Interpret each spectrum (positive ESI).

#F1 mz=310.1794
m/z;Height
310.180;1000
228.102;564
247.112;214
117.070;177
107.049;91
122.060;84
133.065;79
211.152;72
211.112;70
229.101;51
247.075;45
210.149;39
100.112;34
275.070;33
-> Best ion formula, uncertain: C20H24NO2+. Estimated probability 0.79. tR 3.9 min.
Assigned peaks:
- 310.180 precursor
- 247.112 C18H15O+ (C2H9NO lost)
- 229.101 C18H13+ (C2H11NO2 lost)
- 228.102 C14H14NO2+ (C6H10 lost)
- 211.112 C15H15O+ (C5H9NO lost)
- 210.149 C12H20NO2+
- 133.065 C9H9O+
- 122.060 C7H8NO+
- 117.070 C9H9+
- 107.049 C7H7O+
- 100.112 C6H14N+

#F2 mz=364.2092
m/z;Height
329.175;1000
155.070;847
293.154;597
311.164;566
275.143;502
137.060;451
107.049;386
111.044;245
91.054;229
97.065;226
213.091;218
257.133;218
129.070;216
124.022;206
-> Best ion formula, uncertain: C20H30NO5+. This scan alone may not settle the call. Estimated probability 0.61. tR 4.0 min.
Assigned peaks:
- 329.175 C20H25O4+ (H2O + NH3 lost)
- 311.164 C20H23O3+ (2 H2O + NH3 lost)
- 293.154 C20H21O2+ (H9NO3 lost)
- 275.143 C20H19O+ (H11NO4 lost)
- 155.070 C8H11O3+
- 137.060 C8H9O2+
- 129.070 C10H9+
- 111.044 C6H7O2+
- 107.049 C7H7O+
- 97.065 C6H9O+
- 91.054 C7H7+

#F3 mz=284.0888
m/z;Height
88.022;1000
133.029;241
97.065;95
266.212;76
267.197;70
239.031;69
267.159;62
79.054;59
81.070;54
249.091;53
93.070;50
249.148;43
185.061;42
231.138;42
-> By mass alone: 93.070 C7H9+, 81.070 C6H9+, 79.054 C6H7+. tR 4.0 min.

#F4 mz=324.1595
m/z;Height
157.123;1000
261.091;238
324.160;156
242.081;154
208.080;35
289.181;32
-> Ranked ion formulas (unconfirmed): C20H22NO3+ 0.68; C12H26N3O5S+ 0.08. Top candidate: [M+H]+ of C20H21NO3. Assuming C20H22NO3+: assigned ions: 261.091 C18H13O2+, 242.081 C14H12NO3+. tR 4.0 min.

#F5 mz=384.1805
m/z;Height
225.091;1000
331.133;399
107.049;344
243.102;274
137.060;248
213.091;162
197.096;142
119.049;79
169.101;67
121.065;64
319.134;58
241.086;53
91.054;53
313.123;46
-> [M+NH4]+ of C22H22O5; a weak lead is 2,6-bis[[2-hydroxy-3-(hydroxymethyl)phenyl]methyl]phenol, OCc1cccc(Cc2cccc(Cc3cccc(CO)c3O)c2O)c1O or something close to it. Estimated probability 0.51. tR 4.0 min.
Candidates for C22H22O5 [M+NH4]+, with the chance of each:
- 2,6-bis[[2-hydroxy-3-(hydroxymethyl)phenyl]methyl]phenol, OCc1cccc(Cc2cccc(Cc3cccc(CO)c3O)c2O)c1O 27%
- not listed 73%
Assigned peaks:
- 331.133 C22H19O3+ (2 H2O + NH3 lost)
- 319.134 C21H19O3+ (CH7NO2 lost)
- 313.123 C22H17O2+ (H9NO3 lost)
- 243.102 C15H15O3+
- 241.086 C15H13O3+
- 225.091 C15H13O2+
- 213.091 C14H13O2+
- 197.096 C14H13O+
- 169.101 C13H13+
- 137.060 C8H9O2+
- 121.065 C8H9O+
- 119.049 C8H7O+
- 107.049 C7H7O+
- 91.054 C7H7+

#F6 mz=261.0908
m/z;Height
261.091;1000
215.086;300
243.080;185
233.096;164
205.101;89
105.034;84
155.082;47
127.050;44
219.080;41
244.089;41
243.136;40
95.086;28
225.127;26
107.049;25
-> Best ion formula, uncertain: C18H13O2+. Estimated probability 0.63. tR 4.0 min.
Assigned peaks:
- 261.091 precursor
- 244.089 C18H12O+•
- 243.080 C18H11O+ (H2O lost)
- 233.096 C17H13O+ (CO lost)
- 219.080 C16H11O+ (C2H2O lost)
- 215.086 C17H11+ (CH2O2 lost)
- 205.101 C16H13+ (C2O2 lost)
- 107.049 C7H7O+
- 105.034 C7H5O+

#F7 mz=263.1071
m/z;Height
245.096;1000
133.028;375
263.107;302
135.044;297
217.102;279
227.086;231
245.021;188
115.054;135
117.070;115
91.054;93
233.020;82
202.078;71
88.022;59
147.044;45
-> C18H15O2+; most likely C18H14O2 as [M+H]+. No structure assigned. Estimated probability 0.84. tR 3.9 min.
Assigned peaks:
- 263.107 precursor
- 245.096 C18H13O+ (H2O lost)
- 227.086 C18H11+ (2 H2O lost)
- 217.102 C17H13+ (CH2O2 lost)
- 147.044 C9H7O2+
- 135.044 C8H7O2+
- 133.028 C8H5O2+
- 117.070 C9H9+
- 115.054 C9H7+
- 91.054 C7H7+

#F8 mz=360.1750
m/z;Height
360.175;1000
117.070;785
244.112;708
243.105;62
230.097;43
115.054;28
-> C27H22N+; most likely C27H21N as [M+H]+. No structure assigned. Estimated probability 0.74. tR 4.0 min.
Assigned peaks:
- 360.175 precursor
- 244.112 C18H14N+
- 230.097 C17H12N+
- 117.070 C9H9+

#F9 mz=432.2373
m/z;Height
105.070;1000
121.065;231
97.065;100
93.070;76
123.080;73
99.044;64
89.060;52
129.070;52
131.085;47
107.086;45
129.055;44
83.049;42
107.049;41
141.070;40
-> Ranked ion formulas (unconfirmed): C24H34NO6+ 0.39. By mass alone: 129.070 C10H9+, 105.070 C8H9+, 93.070 C7H9+, 89.060 C4H9O2+. tR 3.9 min.

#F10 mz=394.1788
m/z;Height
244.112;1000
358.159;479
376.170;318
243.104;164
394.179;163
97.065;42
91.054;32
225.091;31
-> Ranked ion formulas (unconfirmed): C27H24NO2+ 0.57. Assuming C27H24NO2+: assigned ions: 376.170 C27H22NO+, 358.159 C27H20N+, 244.112 C18H14N+, 97.065 C6H9O+. Losses from the precursor: H2O to 376.170, 2 H2O to 358.159. tR 3.8 min.

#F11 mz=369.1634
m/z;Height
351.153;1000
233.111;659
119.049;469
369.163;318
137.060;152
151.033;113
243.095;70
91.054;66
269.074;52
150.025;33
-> C21H25N2O2S+; most likely C21H24N2O2S as [M+H]+. No structure assigned. Estimated probability 0.88. tR 3.8 min.
Assigned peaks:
- 369.163 precursor
- 351.153 C21H23N2OS+ (H2O lost)
- 269.074 C15H13N2OS+
- 243.095 C14H15N2S+
- 233.111 C13H17N2S+
- 151.033 C7H7N2S+
- 137.060 C8H9O2+
- 119.049 C8H7O+
- 91.054 C7H7+

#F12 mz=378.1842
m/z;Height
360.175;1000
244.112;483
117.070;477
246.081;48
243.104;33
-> Best ion formula, uncertain: C27H24NO+. Another ion of the same compound would help confirm this. Estimated probability 0.56. tR 4.0 min.
Assigned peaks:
- 360.175 C27H22N+ (H2O lost)
- 244.112 C18H14N+
- 117.070 C9H9+

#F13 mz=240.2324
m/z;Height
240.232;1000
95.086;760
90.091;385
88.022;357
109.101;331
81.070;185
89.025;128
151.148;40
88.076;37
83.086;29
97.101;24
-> C15H30NO+; most likely C15H29NO as [M+H]+. No structure assigned. Estimated probability 0.78. tR 4.0 min.
Assigned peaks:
- 240.232 precursor
- 151.148 C11H19+ (C4H11NO lost)
- 109.101 C8H13+
- 95.086 C7H11+
- 90.091 C4H12NO+
- 88.076 C4H10NO+
- 81.070 C6H9+

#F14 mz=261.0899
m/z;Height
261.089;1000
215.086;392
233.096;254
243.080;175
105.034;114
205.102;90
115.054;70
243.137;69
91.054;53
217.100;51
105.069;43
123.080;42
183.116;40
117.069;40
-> Best ion formula, uncertain: C18H13O2+. Estimated probability 0.63. tR 3.8 min.
Assigned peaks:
- 261.089 precursor
- 243.080 C18H11O+ (H2O lost)
- 233.096 C17H13O+ (CO lost)
- 217.100 C17H13+ (CO2 lost)
- 215.086 C17H11+ (CH2O2 lost)
- 205.102 C16H13+ (C2O2 lost)
- 115.054 C9H7+
- 105.034 C7H5O+
- 91.054 C7H7+

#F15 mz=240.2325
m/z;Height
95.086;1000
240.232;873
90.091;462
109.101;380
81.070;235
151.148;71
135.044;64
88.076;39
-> C15H30NO+; most likely C15H29NO as [M+H]+. No structure assigned. Estimated probability 0.78. tR 4.1 min.
Assigned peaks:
- 240.232 precursor
- 151.148 C11H19+ (C4H11NO lost)
- 109.101 C8H13+
- 95.086 C7H11+
- 90.091 C4H12NO+
- 81.070 C6H9+

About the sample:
Sample origin: Marinobacter
Acquired on: Q Exactive
Preparation in this study: C18 reversed-phase UHPLC on a Thermo Q Exactive, positive polarity data-dependent MS/MS.
Sample: treatment: iron 3 mM
Title: Bacterial inhibitory zone exp 20190118
Repository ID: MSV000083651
